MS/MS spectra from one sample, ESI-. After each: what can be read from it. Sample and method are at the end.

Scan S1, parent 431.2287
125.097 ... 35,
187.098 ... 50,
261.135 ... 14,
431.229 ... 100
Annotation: Ion formula probably C21H35O9-.

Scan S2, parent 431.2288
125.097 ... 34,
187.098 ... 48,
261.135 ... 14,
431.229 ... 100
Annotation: Ion formula probably C21H35O9-.

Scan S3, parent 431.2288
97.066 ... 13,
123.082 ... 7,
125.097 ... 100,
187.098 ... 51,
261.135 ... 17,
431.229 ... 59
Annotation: Ion formula probably C21H35O9-.

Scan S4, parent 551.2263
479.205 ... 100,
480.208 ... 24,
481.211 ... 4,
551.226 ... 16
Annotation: Tentatively the lipid PA 21:3;O4 (C24H41O12P, [M-H]-). A better scan would help confirm this.

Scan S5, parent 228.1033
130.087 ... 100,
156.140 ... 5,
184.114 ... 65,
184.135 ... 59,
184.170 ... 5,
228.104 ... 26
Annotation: Likely formula C14H15NO2 ([M-H]-, ion C14H14NO2-).

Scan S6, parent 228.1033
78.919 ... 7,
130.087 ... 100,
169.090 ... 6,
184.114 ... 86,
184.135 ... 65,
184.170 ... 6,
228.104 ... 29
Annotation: Likely formula C14H15NO2 ([M-H]-, ion C14H14NO2-).

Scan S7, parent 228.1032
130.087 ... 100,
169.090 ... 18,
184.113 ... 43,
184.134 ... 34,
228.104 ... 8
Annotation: Likely formula C14H15NO2 ([M-H]-, ion C14H14NO2-).

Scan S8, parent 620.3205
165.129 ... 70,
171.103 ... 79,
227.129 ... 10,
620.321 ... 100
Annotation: Ion formula probably C29H51NO11P-.

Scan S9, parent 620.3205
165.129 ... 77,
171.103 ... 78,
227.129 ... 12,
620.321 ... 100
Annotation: Ion formula probably C29H51NO11P-.

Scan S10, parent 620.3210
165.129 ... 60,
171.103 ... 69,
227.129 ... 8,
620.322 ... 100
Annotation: Ion formula probably C29H51NO11P-.

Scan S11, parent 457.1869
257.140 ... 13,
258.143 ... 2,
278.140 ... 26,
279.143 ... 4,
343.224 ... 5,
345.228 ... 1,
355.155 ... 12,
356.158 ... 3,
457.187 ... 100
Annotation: Ion formula C25H29O8-; adduct and structure open. A better scan would help confirm this.

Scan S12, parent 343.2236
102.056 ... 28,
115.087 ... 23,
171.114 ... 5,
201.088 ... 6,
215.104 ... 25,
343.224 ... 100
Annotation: Ion formula probably C17H31N2O5-. Class: Carboxylic acids and derivatives.

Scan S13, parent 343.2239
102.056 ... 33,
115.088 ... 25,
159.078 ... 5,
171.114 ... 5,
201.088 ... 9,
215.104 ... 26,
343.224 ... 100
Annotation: Ion formula probably C17H31N2O5-. Class: Carboxylic acids and derivatives.

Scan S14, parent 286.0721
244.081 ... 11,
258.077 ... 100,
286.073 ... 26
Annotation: Ion formula probably C15H12NO5-.

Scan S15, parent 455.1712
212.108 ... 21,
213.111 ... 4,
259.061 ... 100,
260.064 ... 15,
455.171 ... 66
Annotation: Ion formula probably C25H27O8-.

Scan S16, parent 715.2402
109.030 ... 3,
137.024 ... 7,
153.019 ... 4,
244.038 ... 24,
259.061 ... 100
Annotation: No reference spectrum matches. Formula candidates: C39H39O13- 0.56. If right, neutral C39H40O13, [M-H]-.

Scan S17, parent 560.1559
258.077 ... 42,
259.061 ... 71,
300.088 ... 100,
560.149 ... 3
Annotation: Ion formula probably C30H26NO10-.

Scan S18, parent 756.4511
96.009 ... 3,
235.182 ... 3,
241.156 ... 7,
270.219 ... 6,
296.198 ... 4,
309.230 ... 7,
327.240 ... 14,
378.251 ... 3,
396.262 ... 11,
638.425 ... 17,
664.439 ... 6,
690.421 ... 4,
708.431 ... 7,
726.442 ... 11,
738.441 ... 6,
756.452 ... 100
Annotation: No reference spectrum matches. Formula: undetermined. Mass differences fit H2O to 738.441, CH2O to 726.442. Small ions: 96.009 C4H2NO2-.

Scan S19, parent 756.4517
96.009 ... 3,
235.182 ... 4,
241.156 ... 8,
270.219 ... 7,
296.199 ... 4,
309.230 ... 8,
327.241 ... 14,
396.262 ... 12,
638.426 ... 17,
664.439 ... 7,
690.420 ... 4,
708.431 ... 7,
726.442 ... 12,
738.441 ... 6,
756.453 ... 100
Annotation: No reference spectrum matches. Formula: undetermined. Mass differences fit H2O to 738.441, CH2O to 726.442. Small ions: 96.009 C4H2NO2-.

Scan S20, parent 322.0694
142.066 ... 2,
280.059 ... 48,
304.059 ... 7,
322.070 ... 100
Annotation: Likely formula C16H15NO5 ([M+Na-2H]-, ion C16H13NNaO5-). Another ion of the same compound would help confirm this.

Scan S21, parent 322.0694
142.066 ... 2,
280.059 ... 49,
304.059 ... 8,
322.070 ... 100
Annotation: Likely formula C16H15NO5 ([M+Na-2H]-, ion C16H13NNaO5-). Another ion of the same compound would help confirm this.

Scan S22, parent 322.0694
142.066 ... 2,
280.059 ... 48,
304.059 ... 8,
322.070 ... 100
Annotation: Likely formula C16H15NO5 ([M+Na-2H]-, ion C16H13NNaO5-). Another ion of the same compound would help confirm this.
